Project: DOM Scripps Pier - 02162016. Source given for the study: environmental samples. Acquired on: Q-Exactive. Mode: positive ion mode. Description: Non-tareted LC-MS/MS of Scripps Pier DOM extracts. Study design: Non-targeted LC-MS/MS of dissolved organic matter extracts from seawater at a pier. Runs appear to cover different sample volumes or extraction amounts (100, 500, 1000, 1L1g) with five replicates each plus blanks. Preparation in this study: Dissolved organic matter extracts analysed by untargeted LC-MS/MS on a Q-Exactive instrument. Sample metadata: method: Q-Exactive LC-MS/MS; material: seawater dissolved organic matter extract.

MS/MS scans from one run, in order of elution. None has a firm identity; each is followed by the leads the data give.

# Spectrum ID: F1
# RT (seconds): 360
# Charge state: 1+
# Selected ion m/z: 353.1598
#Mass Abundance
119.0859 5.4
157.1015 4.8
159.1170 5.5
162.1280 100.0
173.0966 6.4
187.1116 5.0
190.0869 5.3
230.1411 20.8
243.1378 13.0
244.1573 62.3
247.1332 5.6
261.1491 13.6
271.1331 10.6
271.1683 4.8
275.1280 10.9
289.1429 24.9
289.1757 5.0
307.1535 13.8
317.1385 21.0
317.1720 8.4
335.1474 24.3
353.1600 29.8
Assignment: Ion formula probably C18H25O7+.

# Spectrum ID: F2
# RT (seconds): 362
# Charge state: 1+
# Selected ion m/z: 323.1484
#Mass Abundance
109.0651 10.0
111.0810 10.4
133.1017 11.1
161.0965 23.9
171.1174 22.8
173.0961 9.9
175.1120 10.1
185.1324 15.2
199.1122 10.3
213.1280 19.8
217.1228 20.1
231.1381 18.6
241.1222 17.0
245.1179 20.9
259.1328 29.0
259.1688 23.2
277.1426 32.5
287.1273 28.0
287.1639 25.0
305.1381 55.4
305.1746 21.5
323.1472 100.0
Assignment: Neutral losses: H2O to 305.1381, 2 H2O to 287.1273, CH2O2 to 277.1426, CH2O2 + H2O to 259.1328. By mass alone: 171.1174 C13H15+, 133.1017 C10H13+, 111.0810 C7H11O+, 109.0651 C7H9O+. No confident formula. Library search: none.

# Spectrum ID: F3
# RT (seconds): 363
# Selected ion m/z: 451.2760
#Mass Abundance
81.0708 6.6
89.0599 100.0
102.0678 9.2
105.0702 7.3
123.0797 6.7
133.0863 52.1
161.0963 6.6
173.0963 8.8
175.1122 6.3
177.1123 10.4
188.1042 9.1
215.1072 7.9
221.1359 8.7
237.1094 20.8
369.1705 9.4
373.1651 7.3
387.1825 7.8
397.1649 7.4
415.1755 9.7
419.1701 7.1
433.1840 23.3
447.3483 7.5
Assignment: By mass alone: 133.0863 C6H13O3+, 105.0702 C8H9+, 89.0599 C4H9O2+. No confident formula. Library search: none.

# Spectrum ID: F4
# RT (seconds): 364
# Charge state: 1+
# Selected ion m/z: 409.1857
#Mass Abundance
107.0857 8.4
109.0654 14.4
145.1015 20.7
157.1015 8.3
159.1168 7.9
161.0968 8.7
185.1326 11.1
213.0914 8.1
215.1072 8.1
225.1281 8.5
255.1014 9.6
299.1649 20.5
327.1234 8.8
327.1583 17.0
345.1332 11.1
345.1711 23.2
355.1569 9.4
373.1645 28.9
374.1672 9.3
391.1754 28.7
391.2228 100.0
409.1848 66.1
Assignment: Likely formula C21H28O8 ([M+H]+, ion C21H29O8+).
Peak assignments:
  m/z 107.0857 C8H11+
  m/z 109.0654 C7H9O+
  m/z 145.1015 C11H13+
  m/z 157.1015 C12H13+
  m/z 159.1168 C12H15+
  m/z 161.0968 C11H13O+
  m/z 185.1326 C14H17+
  m/z 213.0914 C14H13O2+ loss of C7H16O6
  m/z 215.1072 C14H15O2+ loss of C7H14O6
  m/z 225.1281 C16H17O+ loss of C5H12O7
  m/z 299.1649 C19H23O3+ loss of C2H6O5
  m/z 327.1234 C19H19O5+ loss of C2H10O3
  m/z 327.1583 C20H23O4+ loss of CH6O4
  m/z 345.1332 C19H21O6+ loss of C2H8O2
  m/z 345.1711 C20H25O5+ loss of CH2O2 + H2O
  m/z 373.1645 C21H25O6+ loss of 2 H2O
  m/z 391.1754 C21H27O7+ loss of H2O
  m/z 409.1848 precursor

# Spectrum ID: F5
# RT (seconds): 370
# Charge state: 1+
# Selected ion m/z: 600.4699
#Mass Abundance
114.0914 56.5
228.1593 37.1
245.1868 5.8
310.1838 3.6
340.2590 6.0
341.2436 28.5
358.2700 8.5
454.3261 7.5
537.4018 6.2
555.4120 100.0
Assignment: Neutral losses: C2H7N to 555.4120. By mass alone: 114.0914 C6H12NO+. No confident formula. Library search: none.

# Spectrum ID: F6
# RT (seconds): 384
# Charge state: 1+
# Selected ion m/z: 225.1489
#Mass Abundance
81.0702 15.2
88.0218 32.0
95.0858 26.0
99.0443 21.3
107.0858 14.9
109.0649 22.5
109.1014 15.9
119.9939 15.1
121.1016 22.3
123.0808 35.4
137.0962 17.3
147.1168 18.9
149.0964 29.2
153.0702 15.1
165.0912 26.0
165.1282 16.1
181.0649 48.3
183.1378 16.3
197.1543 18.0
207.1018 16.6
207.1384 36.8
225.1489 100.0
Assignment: The ion is C13H21O3+.
Peak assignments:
  m/z 81.0702 C6H9+ loss of C7H12O3
  m/z 95.0858 C7H11+ loss of C6H10O3
  m/z 99.0443 C5H7O2+ loss of C8H14O
  m/z 107.0858 C8H11+ loss of C5H10O3
  m/z 109.0649 C7H9O+ loss of C6H12O2
  m/z 109.1014 C8H13+ loss of C5H8O3
  m/z 121.1016 C9H13+ loss of C4H8O3
  m/z 123.0808 C8H11O+ loss of C5H10O2
  m/z 137.0962 C9H13O+ loss of C4H8O2
  m/z 147.1168 C11H15+ loss of C2H6O3
  m/z 149.0964 C10H13O+ loss of C3H8O2
  m/z 165.0912 C10H13O2+ loss of C3H8O
  m/z 165.1282 C11H17O+ loss of C2H4O2
  m/z 183.1378 C11H19O2+ loss of C2H2O
  m/z 197.1543 C12H21O2+ loss of CO
  m/z 207.1384 C13H19O2+ loss of H2O
  m/z 225.1489 precursor

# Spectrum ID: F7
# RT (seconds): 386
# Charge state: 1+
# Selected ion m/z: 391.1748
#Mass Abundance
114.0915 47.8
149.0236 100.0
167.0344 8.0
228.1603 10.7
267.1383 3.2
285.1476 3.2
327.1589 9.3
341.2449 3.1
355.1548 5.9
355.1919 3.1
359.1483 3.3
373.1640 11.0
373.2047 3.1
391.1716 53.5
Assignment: Neutral losses: H2O to 373.1640. By mass alone: 114.0915 C6H12NO+. No confident formula. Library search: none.

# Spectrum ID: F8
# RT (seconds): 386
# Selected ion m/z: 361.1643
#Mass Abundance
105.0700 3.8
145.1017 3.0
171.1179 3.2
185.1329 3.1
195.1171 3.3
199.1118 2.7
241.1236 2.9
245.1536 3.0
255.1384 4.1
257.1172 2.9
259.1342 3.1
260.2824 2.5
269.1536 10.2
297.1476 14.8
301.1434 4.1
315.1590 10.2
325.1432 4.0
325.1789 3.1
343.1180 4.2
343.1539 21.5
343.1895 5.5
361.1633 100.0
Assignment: Likely formula C20H24O6 ([M+H]+, ion C20H25O6+).
Peak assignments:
  m/z 105.0700 C8H9+
  m/z 145.1017 C11H13+
  m/z 171.1179 C13H15+ loss of C7H10O6
  m/z 185.1329 C14H17+ loss of C6H8O6
  m/z 195.1171 C15H15+ loss of C5H10O6
  m/z 199.1118 C14H15O+ loss of C6H10O5
  m/z 241.1236 C16H17O2+ loss of C4H8O4
  m/z 245.1536 C16H21O2+ loss of C4H4O4
  m/z 255.1384 C17H19O2+ loss of C3H6O4
  m/z 257.1172 C16H17O3+ loss of C4H8O3
  m/z 259.1342 C16H19O3+ loss of C4H6O3
  m/z 269.1536 C18H21O2+ loss of C2H4O4
  m/z 301.1434 C18H21O4+ loss of C2H4O2
  m/z 315.1590 C19H23O4+ loss of CH2O2
  m/z 325.1432 C20H21O4+ loss of 2 H2O
  m/z 343.1539 C20H23O5+ loss of H2O
  m/z 361.1633 precursor

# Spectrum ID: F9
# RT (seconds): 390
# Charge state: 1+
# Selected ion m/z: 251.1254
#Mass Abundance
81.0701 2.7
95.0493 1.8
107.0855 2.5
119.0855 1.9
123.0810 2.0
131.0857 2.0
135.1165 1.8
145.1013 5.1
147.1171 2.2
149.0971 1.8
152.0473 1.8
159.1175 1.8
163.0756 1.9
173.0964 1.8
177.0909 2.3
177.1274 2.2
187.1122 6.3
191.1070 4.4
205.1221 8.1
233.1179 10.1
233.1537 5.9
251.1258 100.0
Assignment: Likely formula C12H20O4 ([M+Na]+, ion C12H20NaO4+).
Peak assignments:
  m/z 81.0701 C6H9+ loss of C6H11NaO4
  m/z 95.0493 C6H7O+ loss of C6H13NaO3
  m/z 107.0855 C8H11+ loss of C4H9NaO4
  m/z 119.0855 C9H11+ loss of C3H9NaO4
  m/z 123.0810 C8H11O+ loss of C4H9NaO3
  m/z 131.0857 C10H11+ loss of C2H9NaO4
  m/z 135.1165 C10H15+ loss of C2H5NaO4
  m/z 145.1013 C11H13+ loss of CH7NaO4
  m/z 147.1171 C11H15+ loss of CH5NaO4
  m/z 149.0971 C10H13O+ loss of C2H7NaO3
  m/z 159.1175 C12H15+ loss of H5NaO4
  m/z 163.0756 C10H11O2+ loss of C2H9NaO2
  m/z 173.0964 C12H13O+ loss of H7NaO3
  m/z 177.0909 C11H13O2+ loss of CH7NaO2
  m/z 177.1274 C12H17O+ loss of H3NaO3
  m/z 191.1070 C12H15O2+ loss of H5NaO2
  m/z 251.1258 precursor

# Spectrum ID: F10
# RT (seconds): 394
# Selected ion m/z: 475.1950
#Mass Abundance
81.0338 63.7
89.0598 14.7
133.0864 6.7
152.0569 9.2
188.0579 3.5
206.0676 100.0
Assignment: By mass alone: 133.0864 C6H13O3+, 89.0598 C4H9O2+, 81.0338 C5H5O+. No confident formula. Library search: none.

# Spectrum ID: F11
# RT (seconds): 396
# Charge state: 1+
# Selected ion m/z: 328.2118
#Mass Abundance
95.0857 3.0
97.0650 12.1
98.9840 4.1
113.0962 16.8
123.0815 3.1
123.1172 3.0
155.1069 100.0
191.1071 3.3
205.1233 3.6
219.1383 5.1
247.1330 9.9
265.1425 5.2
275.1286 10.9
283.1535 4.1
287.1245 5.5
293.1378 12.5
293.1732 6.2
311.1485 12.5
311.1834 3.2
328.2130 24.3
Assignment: Ion formula probably C17H30NO5+.
Peak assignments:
  m/z 97.0650 C6H9O+
  m/z 113.0962 C7H13O+
  m/z 155.1069 C9H15O2+ loss of C8H15NO3
  m/z 219.1383 C14H19O2+ loss of C3H11NO3
  m/z 247.1330 C15H19O3+ loss of C2H11NO2
  m/z 283.1535 C15H23O5+ loss of C2H7N
  m/z 328.2130 precursor

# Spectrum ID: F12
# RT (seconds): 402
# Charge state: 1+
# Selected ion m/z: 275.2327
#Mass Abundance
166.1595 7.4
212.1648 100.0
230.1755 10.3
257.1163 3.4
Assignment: Likely formula C14H27NO3 ([M+NH4]+, ion C14H31N2O3+).
Peak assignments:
  m/z 166.1595 C11H20N+ loss of C3H11NO3
  m/z 212.1648 C12H22NO2+ loss of C2H9NO
  m/z 230.1755 C12H24NO3+ loss of C2H7N
Chance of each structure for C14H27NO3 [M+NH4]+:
  12-(dimethylamino)-12-oxododecanoic acid, CN(C)C(=O)CCCCCCCCCCC(=O)O (0.25)
  12-(ethylamino)-12-oxododecanoic acid, CCNC(=O)CCCCCCCCCCC(=O)O (0.21)
  N-Lauroylglycine, CCCCCCCCCCCC(=O)NCC(=O)O (0.03)
  something else (0.51)

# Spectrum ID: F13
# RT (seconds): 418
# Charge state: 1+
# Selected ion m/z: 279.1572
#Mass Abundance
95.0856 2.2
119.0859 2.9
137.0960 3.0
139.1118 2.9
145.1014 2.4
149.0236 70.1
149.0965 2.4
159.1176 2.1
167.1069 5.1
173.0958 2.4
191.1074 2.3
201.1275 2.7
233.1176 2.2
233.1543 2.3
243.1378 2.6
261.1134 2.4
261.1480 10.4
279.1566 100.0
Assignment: Ion formula probably C14H24NaO4+.

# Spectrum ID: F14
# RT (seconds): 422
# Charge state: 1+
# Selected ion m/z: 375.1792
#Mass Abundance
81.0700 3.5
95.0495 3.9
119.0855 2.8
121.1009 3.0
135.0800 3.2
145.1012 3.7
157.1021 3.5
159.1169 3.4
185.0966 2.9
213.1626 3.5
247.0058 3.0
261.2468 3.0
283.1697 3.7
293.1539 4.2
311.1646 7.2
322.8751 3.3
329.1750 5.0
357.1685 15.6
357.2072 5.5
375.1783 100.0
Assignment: Neutral losses: H2O to 357.1685, CH2O2 to 329.1750, CH2O2 + H2O to 311.1646. By mass alone: 159.1169 C12H15+, 157.1021 C12H13+, 145.1012 C11H13+, 121.1009 C9H13+, 119.0855 C9H11+, 95.0495 C6H7O+, 81.0700 C6H9+. No confident formula. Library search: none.

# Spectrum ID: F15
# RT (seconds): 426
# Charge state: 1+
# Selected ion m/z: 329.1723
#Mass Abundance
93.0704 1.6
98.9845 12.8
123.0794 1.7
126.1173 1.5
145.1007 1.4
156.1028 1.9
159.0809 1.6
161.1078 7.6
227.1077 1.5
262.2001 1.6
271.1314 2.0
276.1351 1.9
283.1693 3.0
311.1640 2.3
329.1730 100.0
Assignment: By mass alone: 161.1078 C10H13N2+, 156.1028 C8H14NO2+, 93.0704 C7H9+. No confident formula. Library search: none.

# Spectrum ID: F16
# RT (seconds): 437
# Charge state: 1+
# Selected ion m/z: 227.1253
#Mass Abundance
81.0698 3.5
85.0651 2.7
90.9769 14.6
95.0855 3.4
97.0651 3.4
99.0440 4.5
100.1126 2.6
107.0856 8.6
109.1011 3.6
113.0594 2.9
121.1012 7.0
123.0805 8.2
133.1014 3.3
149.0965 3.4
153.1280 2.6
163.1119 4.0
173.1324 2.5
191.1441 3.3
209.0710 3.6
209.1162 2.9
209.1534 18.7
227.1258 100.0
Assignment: Ion formula probably C10H20NaO4+. This spectrum alone may not be enough to confirm it.
Peak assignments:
  m/z 81.0698 C6H9+ loss of C4H11NaO4
  m/z 85.0651 C5H9O+ loss of C5H11NaO3
  m/z 95.0855 C7H11+ loss of C3H9NaO4
  m/z 97.0651 C6H9O+ loss of C4H11NaO3
  m/z 99.0440 C5H7O2+ loss of C5H13NaO2
  m/z 107.0856 C8H11+ loss of C2H9NaO4
  m/z 109.1011 C8H13+ loss of C2H7NaO4
  m/z 113.0594 C6H9O2+ loss of C4H11NaO2
  m/z 121.1012 C9H13+ loss of CH7NaO4
  m/z 123.0805 C8H11O+ loss of C2H9NaO3
  m/z 133.1014 C10H13+ loss of H7NaO4
  m/z 149.0965 C10H13O+ loss of H7NaO3
  m/z 153.1280 C10H17O+ loss of H3NaO3
  m/z 227.1258 precursor

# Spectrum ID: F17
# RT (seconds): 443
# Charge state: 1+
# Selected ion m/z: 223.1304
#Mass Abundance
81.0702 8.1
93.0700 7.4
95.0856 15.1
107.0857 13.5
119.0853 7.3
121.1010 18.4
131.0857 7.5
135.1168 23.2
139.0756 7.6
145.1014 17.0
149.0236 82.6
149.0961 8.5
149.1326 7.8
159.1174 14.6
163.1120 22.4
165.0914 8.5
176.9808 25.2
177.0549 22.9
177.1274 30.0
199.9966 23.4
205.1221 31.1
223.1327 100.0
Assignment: By mass alone: 95.0856 C7H11+, 81.0702 C6H9+. No confident formula. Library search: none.

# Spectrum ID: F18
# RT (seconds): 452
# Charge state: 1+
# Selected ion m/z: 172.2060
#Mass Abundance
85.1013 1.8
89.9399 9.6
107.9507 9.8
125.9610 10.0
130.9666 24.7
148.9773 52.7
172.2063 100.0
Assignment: Ion formula probably C11H26N+.

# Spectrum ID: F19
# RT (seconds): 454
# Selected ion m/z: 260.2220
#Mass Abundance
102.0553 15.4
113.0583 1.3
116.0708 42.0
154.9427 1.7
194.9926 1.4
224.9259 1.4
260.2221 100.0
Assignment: Likely formula C14H29NO3 ([M+H]+, ion C14H30NO3+).
Peak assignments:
  m/z 102.0553 C4H8NO2+ loss of C10H22O
  m/z 116.0708 C5H10NO2+ loss of C9H20O
  m/z 260.2221 precursor

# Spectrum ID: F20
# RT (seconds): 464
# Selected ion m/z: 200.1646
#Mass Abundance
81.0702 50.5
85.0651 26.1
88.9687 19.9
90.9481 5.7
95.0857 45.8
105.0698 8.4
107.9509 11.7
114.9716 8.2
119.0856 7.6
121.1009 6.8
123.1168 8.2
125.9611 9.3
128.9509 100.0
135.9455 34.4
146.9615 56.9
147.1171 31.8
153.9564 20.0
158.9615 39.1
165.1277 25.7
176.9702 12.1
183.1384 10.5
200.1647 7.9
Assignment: The ion is C11H22NO2+. Some main peaks are unassigned, so the spectrum may be mixed.

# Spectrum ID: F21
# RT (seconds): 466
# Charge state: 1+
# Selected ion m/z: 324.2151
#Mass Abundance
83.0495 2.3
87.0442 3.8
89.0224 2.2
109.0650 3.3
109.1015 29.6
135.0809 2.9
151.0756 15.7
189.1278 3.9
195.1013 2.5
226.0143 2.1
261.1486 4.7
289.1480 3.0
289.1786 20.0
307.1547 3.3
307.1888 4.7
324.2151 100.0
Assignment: Ion formula probably C16H31NNaO4+. Another ion of the same compound would help confirm this.
Peak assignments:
  m/z 83.0495 C5H7O+
  m/z 87.0442 C4H7O2+
  m/z 109.0650 C7H9O+
  m/z 109.1015 C8H13+
  m/z 135.0809 C9H11O+ loss of C7H20NNaO3
  m/z 151.0756 C9H11O2+ loss of C7H20NNaO2
  m/z 189.1278 C13H17O+ loss of C3H14NNaO3
  m/z 307.1888 C16H28NaO4+ loss of NH3
  m/z 324.2151 precursor

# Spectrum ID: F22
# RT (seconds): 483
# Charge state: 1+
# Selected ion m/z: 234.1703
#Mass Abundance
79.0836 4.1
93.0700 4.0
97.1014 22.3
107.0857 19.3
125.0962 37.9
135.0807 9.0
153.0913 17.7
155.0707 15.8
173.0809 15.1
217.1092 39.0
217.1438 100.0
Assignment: Tentatively azelaic acid monoethyl ester, CCOC(=O)CCCCCCCC(=O)O (C11H20O4, [M+NH4]+).
Peak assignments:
  m/z 93.0700 C7H9+ loss of C4H15NO4
  m/z 97.1014 C7H13+ loss of C4H11NO4
  m/z 107.0857 C8H11+ loss of C3H13NO4
  m/z 125.0962 C8H13O+ loss of C3H11NO3
  m/z 135.0807 C9H11O+ loss of C2H13NO3
  m/z 153.0913 C9H13O2+ loss of C2H11NO2
  m/z 217.1438 C11H21O4+ loss of NH3
Chance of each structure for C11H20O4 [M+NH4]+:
  azelaic acid monoethyl ester, CCOC(=O)CCCCCCCC(=O)O (0.64)
  something else (0.36)
